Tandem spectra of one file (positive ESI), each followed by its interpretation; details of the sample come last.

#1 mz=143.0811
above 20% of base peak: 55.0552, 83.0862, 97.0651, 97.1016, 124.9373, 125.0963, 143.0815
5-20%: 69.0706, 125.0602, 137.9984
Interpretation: C6H11N2O2+; most likely C6H10N2O2 as [M+H]+. No structure assigned. tR 107 s.

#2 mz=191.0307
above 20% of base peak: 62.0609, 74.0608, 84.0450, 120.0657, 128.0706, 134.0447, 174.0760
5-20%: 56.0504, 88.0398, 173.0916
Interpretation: Best ion formula, uncertain: C8H8NaO4+. Another ion of the same compound would help confirm this. Much of the strong signal is not assigned to this ion. tR 109 s.

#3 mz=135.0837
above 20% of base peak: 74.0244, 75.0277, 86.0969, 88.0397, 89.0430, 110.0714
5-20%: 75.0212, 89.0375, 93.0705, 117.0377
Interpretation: Neutral losses: C2H6O to 89.0430. No formula scored well. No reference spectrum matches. tR 110 s.

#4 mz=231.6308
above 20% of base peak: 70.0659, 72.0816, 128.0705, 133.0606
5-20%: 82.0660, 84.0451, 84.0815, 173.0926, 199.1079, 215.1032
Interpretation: No formula scored well. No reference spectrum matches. tR 115 s.

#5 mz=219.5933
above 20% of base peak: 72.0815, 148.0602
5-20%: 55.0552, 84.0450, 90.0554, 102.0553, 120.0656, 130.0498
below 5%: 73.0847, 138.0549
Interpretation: No formula scored well. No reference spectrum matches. tR 119 s.

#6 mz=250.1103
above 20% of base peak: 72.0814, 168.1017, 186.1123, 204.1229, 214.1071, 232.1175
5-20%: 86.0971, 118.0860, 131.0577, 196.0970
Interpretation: Fragments with one fitting formula: 86.0971 C5H12N+, 72.0814 C4H10N+. No formula scored well. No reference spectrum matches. tR 126 s.

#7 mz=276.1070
above 20% of base peak: 126.0549 [C6H8NO2+], 138.0547 [C7H8NO2+], 144.0653 [C6H10NO3+]
5-20%: 84.0450 [C4H6NO+], 84.0813 [C5H10N+], 96.0448 [C5H6NO+], 98.0605 [C5H8NO+], 168.0651 [C8H10NO3+], 186.0760 [C8H12NO4+ (C3H6O3 lost)], 276.1073 [precursor]
Interpretation: [M+H-H2O]+ of C11H19NO8; probably N-Acetylmuramic Acid, CC(=O)NC1C(O)OC(CO)C(O)C1OC(C)C(=O)O or a near isomer. Class: Organooxygen compounds. Estimated probability 0.81. tR 134 s.
Candidates, with the chance of each: N-Acetylmuramic Acid, CC(=O)NC1C(O)OC(CO)C(O)C1OC(C)C(=O)O as [M+H-H2O]+ 0.46; CC(O)=NC1C2OCC(O2)C(O)C1OC(C)C(=O)O as [M+H]+ 0.13; not listed 0.41

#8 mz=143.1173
above 20% of base peak: 70.0659 [C4H8N+ (C3H7NO lost)], 71.0692, 72.0815 [C4H10N+ (C3H5NO lost)], 84.0814 [C5H10N+ (C2H5NO lost)], 85.0847, 97.0845, 97.1018
5-20%: 55.0551 [C4H7+ (C3H8N2O lost)], 83.0861 [C6H11+ (CH4N2O lost)], 86.0970 [C5H12N+ (C2H3NO lost)]
Interpretation: Best ion formula, uncertain: C7H15N2O+. Estimated probability 0.54. tR 137 s.

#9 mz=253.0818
above 20% of base peak: 120.0806 [C8H10N+], 136.0755 [C8H10NO+], 137.0456 [C4H9O5+]
5-20%: 84.0448 [C4H6NO+], 84.0813 [C5H10N+], 136.0618, 165.0538, 182.0807 [C9H12NO3+ (C2HNO2 lost)]
below 5%: 129.1014, 135.9438
Interpretation: Best ion formula, uncertain: C11H13N2O5+. Estimated probability 0.58. tR 140 s.
Candidates for C11H12N2O5 [M+H]+, with the chance of each: NC(=O)C(=O)NC(Cc1ccc(O)cc1)C(=O)O (in silico) 0.12; not listed 0.88

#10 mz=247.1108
above 20% of base peak: 70.0659 [C4H8N+], 72.0816 [C4H10N+], 84.0452 [C4H6NO+], 118.0865 [C5H12NO2+], 184.0967 [C9H14NO3+ (CH5NS lost)], 247.1102 [precursor]
5-20%: 91.1183, 130.0500 [C5H8NO3+], 214.2346, 230.1021
Interpretation: C10H19N2O3S+; most likely C10H18N2O3S as [M+H]+. No structure assigned. Class: Carboxylic acids and derivatives. Estimated probability 0.72. tR 216 s.
Candidates for C10H18N2O3S [M+H]+, with the chance of each: Prolyl-Methionine, CSCCC(NC(=O)C1CCCN1)C(=O)O 0.43; not listed 0.57

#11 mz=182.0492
above 20% of base peak: 182.0491 [precursor]
5-20%: 101.0467, 112.1197, 134.0467 [C5H4N5+ (CH4S lost)], 136.0757 [C6H8N4+•]
Interpretation: [M+H]+ of C6H7N5S, probably 6-Methylthioguanine, CSc1nc(N)nc2[nH]cnc12. Estimated probability 0.81. tR 317 s.
Candidates for C6H7N5S [M+H]+, with the chance of each: 6-Methylthioguanine, CSc1nc(N)nc2[nH]cnc12 0.81; not listed 0.19

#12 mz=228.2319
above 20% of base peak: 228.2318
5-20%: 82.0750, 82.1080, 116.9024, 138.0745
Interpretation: Best ion formula, uncertain: C14H30NO+. tR 431 s.

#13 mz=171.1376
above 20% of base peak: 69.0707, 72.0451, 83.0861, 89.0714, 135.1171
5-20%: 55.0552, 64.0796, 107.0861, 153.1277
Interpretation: C10H19O2+; most likely C10H18O2 as [M+H]+. No structure assigned. tR 985 s.

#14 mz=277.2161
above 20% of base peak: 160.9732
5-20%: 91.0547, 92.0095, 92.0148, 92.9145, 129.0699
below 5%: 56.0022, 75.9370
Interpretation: Fragments with one fitting formula: 91.0547 C7H7+. No formula scored well. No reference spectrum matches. tR 1210 s.

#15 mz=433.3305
above 20% of base peak: 57.0708 [C4H9+], 71.0863 [C5H11+], 85.1018 [C6H13+], 149.0232 [C8H5O3+]
5-20%: 99.1173 [C7H15+], 160.1262, 167.0335 [C8H7O4+], 189.9176, 192.1806, 423.7769
Interpretation: C27H45O4+; most likely C27H44O4 as [M+H]+. No structure assigned. Class: Benzene and substituted derivatives. Estimated probability 0.91. tR 1524 s.
Candidates for C27H44O4 [M+H]+, with the chance of each: CC(C)CCCCCCCOC(=O)c1ccccc1C(=O)OCCCCCCC(C)C 0.14; 2-O-decyl 1-O-nonyl benzene-1,2-dicarboxylate, CCCCCCCCCCOC(=O)c1ccccc1C(=O)OCCCCCCCCC 0.09; not listed 0.77

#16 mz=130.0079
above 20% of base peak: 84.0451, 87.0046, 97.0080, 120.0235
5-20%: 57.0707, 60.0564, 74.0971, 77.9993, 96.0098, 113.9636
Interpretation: No formula scored well. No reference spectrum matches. tR 1539 s.

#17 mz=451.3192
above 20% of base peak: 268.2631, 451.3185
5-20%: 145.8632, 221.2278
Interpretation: Best ion formula, uncertain: C22H47N2O5S+. tR 1604 s.

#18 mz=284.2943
above 20% of base peak: 58.0661 [C3H8N+], 212.2372 [C14H30N+ (C4H8O lost)], 284.2943 [precursor]
5-20%: 95.0484, 159.0248
below 5%: 53.9951
Interpretation: C18H38NO+; most likely C18H37NO as [M+H]+. No structure assigned. Estimated probability 0.77. tR 1757 s.

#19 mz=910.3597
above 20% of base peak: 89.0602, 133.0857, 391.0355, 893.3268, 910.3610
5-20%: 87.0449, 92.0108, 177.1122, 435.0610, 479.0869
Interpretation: Fragments with one fitting formula: 133.0857 C6H13O3+, 89.0602 C4H9O2+. Commonly read as 133.0857 (polyethylene glycol unit), 89.0602 (polyethylene glycol unit), though other structures fit. No formula scored well. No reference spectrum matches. tR 1801 s.

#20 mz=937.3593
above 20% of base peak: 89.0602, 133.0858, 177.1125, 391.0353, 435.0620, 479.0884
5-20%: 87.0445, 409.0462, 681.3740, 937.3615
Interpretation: Fragments with one fitting formula: 133.0858 C6H13O3+, 89.0602 C4H9O2+, 87.0445 C4H7O2+. Commonly read as 133.0858 (polyethylene glycol unit), 89.0602 (polyethylene glycol unit), though other structures fit. No formula scored well. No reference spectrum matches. tR 1802 s.

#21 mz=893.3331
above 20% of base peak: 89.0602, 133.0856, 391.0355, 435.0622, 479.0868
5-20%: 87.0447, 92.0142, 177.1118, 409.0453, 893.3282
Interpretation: Fragments with one fitting formula: 89.0602 C4H9O2+, 87.0447 C4H7O2+. Commonly read as 89.0602 (polyethylene glycol unit), though other structures fit. No formula scored well. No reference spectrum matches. tR 1803 s.

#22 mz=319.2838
above 20% of base peak: 57.0708 [C4H9+], 71.0863 [C5H11+], 89.0602
5-20%: 82.0001, 85.1017 [C6H13+], 107.0706 [C4H11O3+], 133.0862, 151.0965 [C6H15O4+], 319.2862 [precursor]
Interpretation: C18H39O4+; most likely C18H38O4 as [M+H]+. No structure assigned. Class: Organooxygen compounds. Estimated probability 0.99. tR 1891 s.
Candidates for C18H38O4 [M+H]+, with the chance of each: Triethylene Glycol Monododecyl Ether, CCCCCCCCCCCCOCCOCCOCCO 0.30; not listed 0.70

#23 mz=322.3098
above 20% of base peak: 62.0609 [C2H8NO+], 70.0658 [C4H8N+]
5-20%: 51.0095, 67.0550 [C5H7+], 69.0707 [C5H9+], 93.0703 [C7H9+], 95.0858 [C7H11+], 121.1012 [C9H13+], 237.2320, 322.3092 [precursor]
Interpretation: Best ion formula, uncertain: C21H40NO+. Estimated probability 0.86. tR 2078 s.

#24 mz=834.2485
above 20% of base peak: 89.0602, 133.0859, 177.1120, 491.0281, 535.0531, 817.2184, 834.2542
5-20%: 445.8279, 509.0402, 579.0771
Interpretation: Fragments with one fitting formula: 133.0859 C6H13O3+, 89.0602 C4H9O2+. Commonly read as 133.0859 (polyethylene glycol unit), 89.0602 (polyethylene glycol unit), though other structures fit. No formula scored well. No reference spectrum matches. tR 2087 s.

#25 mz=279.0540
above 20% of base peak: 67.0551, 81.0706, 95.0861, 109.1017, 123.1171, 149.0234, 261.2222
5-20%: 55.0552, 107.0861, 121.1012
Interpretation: Fragments with one fitting formula: 123.1171 C9H15+, 121.1012 C9H13+, 109.1017 C8H13+, 107.0861 C8H11+, 95.0861 C7H11+. No formula scored well. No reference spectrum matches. tR 2089 s.

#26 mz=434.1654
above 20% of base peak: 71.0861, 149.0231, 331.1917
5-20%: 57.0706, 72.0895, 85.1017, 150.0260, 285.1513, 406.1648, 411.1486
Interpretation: Fragments with one fitting formula: 85.1017 C6H13+, 71.0861 C5H11+. No formula scored well. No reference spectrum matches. tR 2117 s.

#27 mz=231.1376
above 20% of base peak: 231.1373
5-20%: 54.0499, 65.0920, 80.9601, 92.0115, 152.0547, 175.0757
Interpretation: Best ion formula, uncertain: C15H19O2+. tR 2139 s.

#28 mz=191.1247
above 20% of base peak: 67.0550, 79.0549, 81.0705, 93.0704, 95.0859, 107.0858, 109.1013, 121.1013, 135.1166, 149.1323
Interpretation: No formula scored well. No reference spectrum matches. tR 2189 s.

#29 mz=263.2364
above 20% of base peak: 67.0550 [C5H7+], 81.0705 [C6H9+], 93.0704 [C7H9+], 95.0858 [C7H11+], 109.1012 [C8H13+], 133.1012 [C10H13+], 245.2258, 263.2361 [precursor]
5-20%: 123.1168 [C9H15+], 161.1328 [C12H17+]
Interpretation: The ion is C18H31O+. Class: Fatty Acyls. Estimated probability 1.00. tR 2212 s.

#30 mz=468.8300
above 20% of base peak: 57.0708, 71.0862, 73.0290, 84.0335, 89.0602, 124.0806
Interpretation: Fragments with one fitting formula: 89.0602 C4H9O2+, 73.0290 C3H5O2+, 71.0862 C5H11+. Commonly read as 89.0602 (polyethylene glycol unit), though other structures fit. No formula scored well. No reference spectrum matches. tR 2223 s.

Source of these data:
MS platform: Q Exactive
Material: sewage sludge
Method: iterative inclusion list acquisition
Title: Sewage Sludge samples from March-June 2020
